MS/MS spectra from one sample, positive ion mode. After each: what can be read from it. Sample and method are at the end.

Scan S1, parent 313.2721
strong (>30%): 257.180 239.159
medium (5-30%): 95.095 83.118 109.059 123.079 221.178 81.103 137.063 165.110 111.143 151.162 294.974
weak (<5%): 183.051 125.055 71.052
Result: The ion is C19H37O3+. This scan alone may not settle the call. Some main peaks are unassigned, so the spectrum may be mixed. Observed at 1467 s.

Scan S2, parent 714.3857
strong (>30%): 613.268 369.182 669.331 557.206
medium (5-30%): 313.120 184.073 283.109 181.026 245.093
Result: Ranked ion formulas (unconfirmed): C30H61NNaO16+, score 0.16. Mass differences fit C2H7N to 669.331. Observed at 1474 s.

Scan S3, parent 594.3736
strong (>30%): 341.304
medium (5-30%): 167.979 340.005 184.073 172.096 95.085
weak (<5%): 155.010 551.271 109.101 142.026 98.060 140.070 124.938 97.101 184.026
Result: Ion formula probably C29H57NO9P+. (p = 0.53). Observed at 1484 s.
Peak formulas, by exact mass: 95.085 C7H11+; 109.101 C8H13+; 155.010 C3H8O5P+; 172.096 C8H14NO3+; 184.073 C5H15NO4P+; 341.304 C21H41O3+

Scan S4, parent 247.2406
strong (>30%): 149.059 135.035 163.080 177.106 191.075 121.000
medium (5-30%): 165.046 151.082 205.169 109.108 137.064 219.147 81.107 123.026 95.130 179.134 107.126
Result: The ion is C18H31+. This scan alone may not settle the call. Some main peaks are unassigned, so the spectrum may be mixed. Observed at 1488 s.

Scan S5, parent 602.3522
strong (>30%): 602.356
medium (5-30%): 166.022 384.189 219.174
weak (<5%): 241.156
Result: Likely Cn1c(=O)n(Cc2cc(C(C)(C)C)c(O)c(C(C)(C)C)c2)c(=O)n(Cc2cc(C(C)(C)C)c(O)c(C(C)(C)C)c2)c1=O (C34H49N3O5, [M+Na]+). Class: Benzene and substituted derivatives. (p = 0.77). Observed at 1488 s.
Chance of each structure for C34H49N3O5 [M+Na]+: Cn1c(=O)n(Cc2cc(C(C)(C)C)c(O)c(C(C)(C)C)c2)c(=O)n(Cc2cc(C(C)(C)C)c(O)c(C(C)(C)C)c2)c1=O 77%; not listed 23%
Peak formulas, by exact mass: 166.022 C4H5N3NaO3+; 219.174 C15H23O+ (piece *Cc1cc(C(C)(C)C)c(O)c(C(C)(C)C)c1); 241.156 C15H22NaO+; 384.189 C19H27N3NaO4+; 602.356 precursor

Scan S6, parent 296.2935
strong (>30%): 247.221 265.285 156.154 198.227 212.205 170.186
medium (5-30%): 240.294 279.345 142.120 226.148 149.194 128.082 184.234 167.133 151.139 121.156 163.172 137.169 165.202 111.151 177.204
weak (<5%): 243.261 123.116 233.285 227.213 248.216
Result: Ion formula probably C19H38NO+. This scan alone may not settle the call. Some main peaks are unassigned, so the spectrum may be mixed. Observed at 1494 s.

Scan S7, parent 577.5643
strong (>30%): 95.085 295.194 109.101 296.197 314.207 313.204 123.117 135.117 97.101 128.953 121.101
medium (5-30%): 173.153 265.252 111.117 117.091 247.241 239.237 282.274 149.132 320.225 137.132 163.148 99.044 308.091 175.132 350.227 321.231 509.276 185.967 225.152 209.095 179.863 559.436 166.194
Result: Low-mass fragments fit 163.148 C12H19+, 149.132 C11H17+, 137.132 C10H17+, 135.117 C10H15+, 123.117 C9H15+, 121.101 C9H13+, 117.091 C6H13O2+, 111.117 C8H15+, 109.101 C8H13+, 97.101 C7H13+, 95.085 C7H11+. Observed at 1498 s.

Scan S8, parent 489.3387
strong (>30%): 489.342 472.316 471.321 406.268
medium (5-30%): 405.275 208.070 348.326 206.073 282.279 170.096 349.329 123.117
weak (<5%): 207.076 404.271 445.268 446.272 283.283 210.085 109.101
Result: Low-mass fragments fit 170.096 C12H12N+, 123.117 C9H15+. Observed at 1521 s.

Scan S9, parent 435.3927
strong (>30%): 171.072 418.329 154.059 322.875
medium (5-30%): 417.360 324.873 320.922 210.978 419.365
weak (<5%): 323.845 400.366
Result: The ion is C27H51N2O2+. This scan alone may not settle the call. Some main peaks are unassigned, so the spectrum may be mixed. Observed at 1523 s.

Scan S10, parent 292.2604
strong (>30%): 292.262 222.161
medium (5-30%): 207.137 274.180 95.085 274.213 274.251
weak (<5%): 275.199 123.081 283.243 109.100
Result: Mass differences fit H2O to 274.251. Observed at 1530 s.

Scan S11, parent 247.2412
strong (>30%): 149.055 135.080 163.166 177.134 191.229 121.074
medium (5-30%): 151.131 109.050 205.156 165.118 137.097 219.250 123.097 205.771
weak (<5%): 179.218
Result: The ion is C18H31+. This scan alone may not settle the call. Some main peaks are unassigned, so the spectrum may be mixed. Observed at 1555 s.

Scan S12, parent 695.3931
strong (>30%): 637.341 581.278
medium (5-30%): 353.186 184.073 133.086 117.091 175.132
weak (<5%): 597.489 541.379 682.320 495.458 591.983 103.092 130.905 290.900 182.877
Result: Ranked ion formulas (unconfirmed): C32H59N2O14+, score 0.26. Low-mass fragments fit 133.086 C6H13O3+. Observed at 1560 s.

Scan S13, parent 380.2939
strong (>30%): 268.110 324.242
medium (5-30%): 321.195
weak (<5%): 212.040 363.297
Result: The ion is C26H38NO+. This scan alone may not settle the call. Observed at 1563 s.

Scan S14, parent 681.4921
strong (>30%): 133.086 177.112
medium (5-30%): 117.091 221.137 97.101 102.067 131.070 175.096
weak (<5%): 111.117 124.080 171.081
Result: Low-mass fragments fit 133.086 C6H13O3+, 131.070 C6H11O3+, 117.091 C6H13O2+, 97.101 C7H13+. Observed at 1574 s.

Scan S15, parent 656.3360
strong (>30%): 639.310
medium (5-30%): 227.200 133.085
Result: Ranked ion formulas (unconfirmed): C31H50N3O12+, score 0.39; C43H46NO5+, score 0.28. Mass differences fit NH3 to 639.310. Observed at 1592 s.

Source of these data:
Sample origin: Mus musculus
Acquired on: LTQ Orbitrap Velos
Sample: method: LC-MS/MS lipidomics, positive mode, C18 150 mm; treatment: wild-type West Nile virus; strain: C57BL/6J; material: brain cortex; extract: MPLEx chloroform/methanol, lipid phase; time: 4 days
Study: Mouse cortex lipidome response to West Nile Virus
